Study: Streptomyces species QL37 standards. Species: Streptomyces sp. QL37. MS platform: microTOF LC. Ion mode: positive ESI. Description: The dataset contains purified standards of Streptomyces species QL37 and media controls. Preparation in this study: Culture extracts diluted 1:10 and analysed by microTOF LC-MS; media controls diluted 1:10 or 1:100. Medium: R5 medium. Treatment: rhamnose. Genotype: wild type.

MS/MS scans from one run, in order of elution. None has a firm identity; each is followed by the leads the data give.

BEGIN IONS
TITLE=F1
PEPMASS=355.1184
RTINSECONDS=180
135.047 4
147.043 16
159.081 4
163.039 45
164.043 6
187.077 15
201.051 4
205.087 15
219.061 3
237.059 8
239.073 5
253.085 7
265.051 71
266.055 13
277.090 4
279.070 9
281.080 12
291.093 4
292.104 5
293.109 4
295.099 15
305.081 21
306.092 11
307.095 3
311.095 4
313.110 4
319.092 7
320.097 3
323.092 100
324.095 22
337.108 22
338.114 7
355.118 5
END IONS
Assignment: Likely formula C20H18O6 ([M+H]+, ion C20H19O6+). (p = 0.82).
Peaks:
- m/z 147.043 C9H7O2+
- m/z 163.039 C9H7O3+
- m/z 187.077 C12H11O2+
- m/z 205.087 C12H13O3+
- m/z 253.085 C16H13O3+
- m/z 265.051 C16H9O4+ loss of C4H10O2
- m/z 281.080 C17H13O4+ loss of C3H6O2
- m/z 295.099 C18H15O4+ loss of C2H4O2
- m/z 305.081 C19H13O4+ loss of CH6O2
- m/z 323.092 C19H15O5+ loss of CH4O
- m/z 337.108 C20H17O5+ loss of H2O
- m/z 355.118 C20H19O6+ (precursor)

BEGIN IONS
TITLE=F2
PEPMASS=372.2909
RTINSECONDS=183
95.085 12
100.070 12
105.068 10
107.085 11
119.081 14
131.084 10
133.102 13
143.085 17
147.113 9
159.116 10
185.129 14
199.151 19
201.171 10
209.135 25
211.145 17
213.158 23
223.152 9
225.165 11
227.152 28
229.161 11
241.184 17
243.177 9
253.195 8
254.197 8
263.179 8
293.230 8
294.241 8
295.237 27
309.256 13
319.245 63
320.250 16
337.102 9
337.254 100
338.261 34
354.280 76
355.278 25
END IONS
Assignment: Composition C24H38NO2+; not identified further. A better scan would help confirm this. (p = 0.94).
Peaks:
- m/z 95.085 C7H11+
- m/z 105.068 C8H9+
- m/z 107.085 C8H11+
- m/z 131.084 C10H11+
- m/z 133.102 C10H13+
- m/z 143.085 C11H11+
- m/z 159.116 C12H15+
- m/z 225.165 C17H21+
- m/z 243.177 C17H23O+
- m/z 253.195 C19H25+
- m/z 294.241 C18H32NO2+ loss of C6H6
- m/z 309.256 C23H33+ loss of CH5NO2
- m/z 319.245 C24H31+ loss of 2 H2O + NH3
- m/z 337.254 C24H33O+ loss of H2O + NH3
- m/z 354.280 C24H36NO+ loss of H2O

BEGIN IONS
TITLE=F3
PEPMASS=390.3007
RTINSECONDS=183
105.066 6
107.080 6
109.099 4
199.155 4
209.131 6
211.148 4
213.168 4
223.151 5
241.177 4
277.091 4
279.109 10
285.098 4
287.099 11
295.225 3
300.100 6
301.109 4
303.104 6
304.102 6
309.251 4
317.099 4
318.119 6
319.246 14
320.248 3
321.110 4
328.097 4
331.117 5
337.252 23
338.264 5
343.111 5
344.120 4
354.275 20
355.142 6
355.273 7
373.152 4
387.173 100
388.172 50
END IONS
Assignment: Tentative composition C24H40NO3+. A better scan would help confirm this. Some main peaks are unassigned, so the spectrum may be mixed.

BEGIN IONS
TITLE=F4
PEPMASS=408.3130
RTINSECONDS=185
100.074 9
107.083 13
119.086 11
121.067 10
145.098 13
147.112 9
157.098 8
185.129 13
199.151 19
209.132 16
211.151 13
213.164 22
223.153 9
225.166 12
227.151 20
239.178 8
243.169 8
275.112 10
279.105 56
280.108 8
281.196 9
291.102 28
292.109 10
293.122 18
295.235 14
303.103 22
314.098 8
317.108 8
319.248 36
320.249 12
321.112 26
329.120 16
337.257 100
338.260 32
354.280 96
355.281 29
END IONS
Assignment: Composition C24H42NO4+; not identified further. A better scan would help confirm this.

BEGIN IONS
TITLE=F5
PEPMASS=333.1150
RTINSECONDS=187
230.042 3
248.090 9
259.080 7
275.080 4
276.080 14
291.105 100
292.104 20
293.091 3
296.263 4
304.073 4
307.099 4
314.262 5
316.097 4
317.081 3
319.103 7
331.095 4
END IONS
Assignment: Tentative composition C21H17O4+. May be an in-source fragment. (p = 0.57).
Peaks:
- m/z 291.105 C19H15O3+ loss of C2H2O
- m/z 307.099 C19H15O4+ loss of C2H2

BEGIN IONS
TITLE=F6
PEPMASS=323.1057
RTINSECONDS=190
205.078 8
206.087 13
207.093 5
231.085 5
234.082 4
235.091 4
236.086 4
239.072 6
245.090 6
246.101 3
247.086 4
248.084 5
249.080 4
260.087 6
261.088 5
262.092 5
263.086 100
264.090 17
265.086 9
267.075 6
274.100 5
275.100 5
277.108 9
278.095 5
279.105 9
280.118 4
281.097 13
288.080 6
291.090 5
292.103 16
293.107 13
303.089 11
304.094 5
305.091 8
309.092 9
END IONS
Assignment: Composition C18H15N2O4+; not identified further. A better scan would help confirm this. Some main peaks are unassigned, so the spectrum may be mixed.

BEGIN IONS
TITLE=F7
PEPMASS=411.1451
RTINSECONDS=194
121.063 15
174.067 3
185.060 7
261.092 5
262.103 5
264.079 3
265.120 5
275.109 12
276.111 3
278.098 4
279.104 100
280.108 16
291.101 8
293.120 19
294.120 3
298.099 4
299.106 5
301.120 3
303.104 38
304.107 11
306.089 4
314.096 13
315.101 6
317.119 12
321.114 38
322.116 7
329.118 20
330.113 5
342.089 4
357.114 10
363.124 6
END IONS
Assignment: Neutral losses: C5H8O4 to 279.104. Tentative formulas, best first: C23H23O7+, score 0.63. Assuming C23H23O7+: peaks explained: 363.124 C22H19O5+, 357.114 C23H17O4+, 329.118 C22H17O3+, 321.114 C20H17O4+, 317.119 C21H17O3+, 303.104 C20H15O3+, 299.106 C21H15O2+, 293.120 C19H17O3+, 291.101 C19H15O3+, 279.104 C18H15O3+, 275.109 C19H15O2+, 265.120 C18H17O2+, 261.092 C18H13O2+, 185.060 C12H9O2+, 121.063 C8H9O+.

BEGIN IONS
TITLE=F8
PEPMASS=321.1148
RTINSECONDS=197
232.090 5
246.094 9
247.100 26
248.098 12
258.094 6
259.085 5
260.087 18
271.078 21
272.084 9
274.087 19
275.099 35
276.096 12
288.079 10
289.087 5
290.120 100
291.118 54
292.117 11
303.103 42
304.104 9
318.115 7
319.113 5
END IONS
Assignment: Reads as metal adduct ion. (p = 0.54)

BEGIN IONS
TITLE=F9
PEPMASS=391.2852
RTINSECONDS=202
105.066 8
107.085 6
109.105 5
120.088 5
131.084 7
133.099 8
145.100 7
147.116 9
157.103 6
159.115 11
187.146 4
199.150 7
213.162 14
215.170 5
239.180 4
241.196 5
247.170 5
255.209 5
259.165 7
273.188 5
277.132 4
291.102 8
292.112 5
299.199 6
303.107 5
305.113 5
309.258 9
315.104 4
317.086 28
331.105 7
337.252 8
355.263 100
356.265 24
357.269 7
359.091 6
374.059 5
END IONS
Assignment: Likely formula C24H38O4 ([M+H]+, ion C24H39O4+). Class: Steroids and steroid derivatives. (p = 0.72).
Peaks:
- m/z 107.085 C8H11+
- m/z 131.084 C10H11+
- m/z 145.100 C11H13+
- m/z 147.116 C11H15+
- m/z 157.103 C12H13+
- m/z 159.115 C12H15+
- m/z 199.150 C15H19+
- m/z 213.162 C16H21+
- m/z 241.196 C18H25+
- m/z 247.170 C16H23O2+
- m/z 255.209 C19H27+
- m/z 309.258 C23H33+ loss of CH6O4
- m/z 337.252 C24H33O+ loss of 3 H2O
- m/z 355.263 C24H35O2+ loss of 2 H2O

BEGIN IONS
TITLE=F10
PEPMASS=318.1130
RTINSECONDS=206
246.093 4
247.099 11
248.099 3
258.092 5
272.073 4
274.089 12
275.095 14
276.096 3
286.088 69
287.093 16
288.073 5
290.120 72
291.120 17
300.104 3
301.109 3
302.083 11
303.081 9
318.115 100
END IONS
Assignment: Likely formula C20H15NO3 ([M+H]+, ion C20H16NO3+). (p = 0.78).
Peaks:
- m/z 246.093 C17H12NO+ loss of C3H4O2
- m/z 258.092 C18H12NO+ loss of C2H4O2
- m/z 272.073 C18H10NO2+ loss of C2H6O
- m/z 274.089 C18H12NO2+ loss of C2H4O
- m/z 286.088 C19H12NO2+ loss of CH4O
- m/z 290.120 C19H16NO2+ loss of CO
- m/z 300.104 C20H14NO2+ loss of H2O
- m/z 302.083 C19H12NO3+ loss of CH4
- m/z 318.115 C20H16NO3+ (precursor)

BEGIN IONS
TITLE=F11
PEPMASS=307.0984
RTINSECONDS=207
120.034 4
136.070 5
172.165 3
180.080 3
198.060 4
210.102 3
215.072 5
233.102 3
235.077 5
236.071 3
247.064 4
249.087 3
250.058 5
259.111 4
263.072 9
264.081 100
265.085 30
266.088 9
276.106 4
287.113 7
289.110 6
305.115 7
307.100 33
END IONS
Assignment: Tentative composition C19H15O4+. May be an in-source fragment. (p = 0.80).
Peaks:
- m/z 215.072 C13H11O3+ loss of C6H4O
- m/z 235.077 C16H11O2+ loss of C3H4O2
- m/z 263.072 C17H11O3+ loss of C2H4O

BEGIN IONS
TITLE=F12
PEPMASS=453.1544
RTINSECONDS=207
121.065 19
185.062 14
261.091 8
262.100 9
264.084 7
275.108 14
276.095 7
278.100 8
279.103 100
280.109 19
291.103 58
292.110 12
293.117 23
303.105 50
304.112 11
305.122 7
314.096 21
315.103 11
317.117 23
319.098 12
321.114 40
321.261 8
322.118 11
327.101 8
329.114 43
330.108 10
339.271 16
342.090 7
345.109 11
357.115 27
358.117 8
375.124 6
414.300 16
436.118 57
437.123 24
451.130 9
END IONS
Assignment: Tentative composition C25H25O8+. (p = 0.83).
Peaks:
- m/z 121.065 C8H9O+
- m/z 261.091 C18H13O2+
- m/z 275.108 C19H15O2+
- m/z 279.103 C18H15O3+
- m/z 291.103 C19H15O3+
- m/z 293.117 C19H17O3+
- m/z 315.103 C21H15O3+
- m/z 317.117 C21H17O3+
- m/z 319.098 C20H15O4+
- m/z 321.114 C20H17O4+
- m/z 327.101 C22H15O3+
- m/z 329.114 C22H17O3+
- m/z 345.109 C22H17O4+
- m/z 357.115 C23H17O4+ loss of C2H8O4
- m/z 375.124 C23H19O5+ loss of C2H6O3

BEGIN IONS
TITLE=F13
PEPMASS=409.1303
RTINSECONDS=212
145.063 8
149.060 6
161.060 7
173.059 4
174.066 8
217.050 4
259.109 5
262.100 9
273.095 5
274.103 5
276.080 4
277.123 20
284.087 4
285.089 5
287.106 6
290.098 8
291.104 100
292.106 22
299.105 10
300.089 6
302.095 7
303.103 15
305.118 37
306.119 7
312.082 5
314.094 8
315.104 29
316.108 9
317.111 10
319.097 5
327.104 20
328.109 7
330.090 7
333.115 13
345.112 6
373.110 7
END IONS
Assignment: Likely formula C23H20O7 ([M+H]+, ion C23H21O7+). (p = 0.80).
Peaks:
- m/z 149.060 C9H9O2+
- m/z 161.060 C10H9O2+
- m/z 173.059 C11H9O2+
- m/z 217.050 C12H9O4+
- m/z 259.109 C19H15O+
- m/z 277.123 C19H17O2+
- m/z 285.089 C20H13O2+
- m/z 287.106 C20H15O2+
- m/z 291.104 C19H15O3+
- m/z 299.105 C21H15O2+
- m/z 303.103 C20H15O3+
- m/z 305.118 C20H17O3+
- m/z 315.104 C21H15O3+ loss of C2H6O4
- m/z 319.097 C20H15O4+ loss of C3H6O3
- m/z 327.104 C22H15O3+ loss of CH6O4
- m/z 333.115 C21H17O4+ loss of C2H4O3
- m/z 345.112 C22H17O4+ loss of CH2O2 + H2O
- m/z 373.110 C23H17O5+ loss of 2 H2O

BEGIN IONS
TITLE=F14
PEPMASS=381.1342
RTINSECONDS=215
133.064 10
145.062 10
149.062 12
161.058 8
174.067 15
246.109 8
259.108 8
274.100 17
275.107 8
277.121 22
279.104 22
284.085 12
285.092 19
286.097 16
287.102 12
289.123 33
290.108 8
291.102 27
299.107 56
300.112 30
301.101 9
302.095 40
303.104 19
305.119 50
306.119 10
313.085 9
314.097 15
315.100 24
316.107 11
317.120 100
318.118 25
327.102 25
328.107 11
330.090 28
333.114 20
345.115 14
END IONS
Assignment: Likely formula C22H20O6 ([M+H]+, ion C22H21O6+). (p = 0.83).
Peaks:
- m/z 133.064 C9H9O+
- m/z 161.058 C10H9O2+
- m/z 275.107 C19H15O2+
- m/z 277.121 C19H17O2+
- m/z 279.104 C18H15O3+
- m/z 285.092 C20H13O2+ loss of C2H8O4
- m/z 289.123 C20H17O2+ loss of C2H4O4
- m/z 291.102 C19H15O3+ loss of C3H6O3
- m/z 299.107 C21H15O2+ loss of CH6O4
- m/z 303.104 C20H15O3+ loss of C2H6O3
- m/z 305.119 C20H17O3+ loss of C2H4O3
- m/z 313.085 C21H13O3+ loss of CH8O3
- m/z 315.100 C21H15O3+ loss of CH6O3
- m/z 317.120 C21H17O3+ loss of CH2O2 + H2O
- m/z 327.102 C22H15O3+ loss of 3 H2O
- m/z 333.114 C21H17O4+ loss of CH4O2
- m/z 345.115 C22H17O4+ loss of 2 H2O

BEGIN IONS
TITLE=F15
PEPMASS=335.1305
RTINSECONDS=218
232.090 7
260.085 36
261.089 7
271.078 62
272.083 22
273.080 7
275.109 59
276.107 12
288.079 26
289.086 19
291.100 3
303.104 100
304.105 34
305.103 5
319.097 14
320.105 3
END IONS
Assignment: Likely formula C21H18O4 ([M+H]+, ion C21H19O4+). (p = 0.78).
Peaks:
- m/z 271.078 C19H11O2+ loss of C2H8O2
- m/z 275.109 C19H15O2+ loss of C2H4O2
- m/z 289.086 C19H13O3+ loss of C2H6O
- m/z 303.104 C20H15O3+ loss of CH4O
- m/z 319.097 C20H15O4+ loss of CH4

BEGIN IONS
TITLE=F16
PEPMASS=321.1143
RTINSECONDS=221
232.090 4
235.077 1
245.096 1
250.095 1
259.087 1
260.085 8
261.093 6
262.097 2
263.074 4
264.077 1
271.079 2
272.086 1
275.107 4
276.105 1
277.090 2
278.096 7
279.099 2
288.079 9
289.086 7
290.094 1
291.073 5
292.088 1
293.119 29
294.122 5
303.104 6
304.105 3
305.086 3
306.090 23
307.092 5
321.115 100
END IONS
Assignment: Tentative composition C20H17O4+. (p = 0.50).
Peaks:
- m/z 261.093 C18H13O2+ loss of C2H4O2
- m/z 275.107 C19H15O2+ loss of CH2O2
- m/z 289.086 C19H13O3+ loss of CH4O
- m/z 293.119 C19H17O3+ loss of CO
- m/z 303.104 C20H15O3+ loss of H2O
- m/z 321.115 C20H17O4+ (precursor)
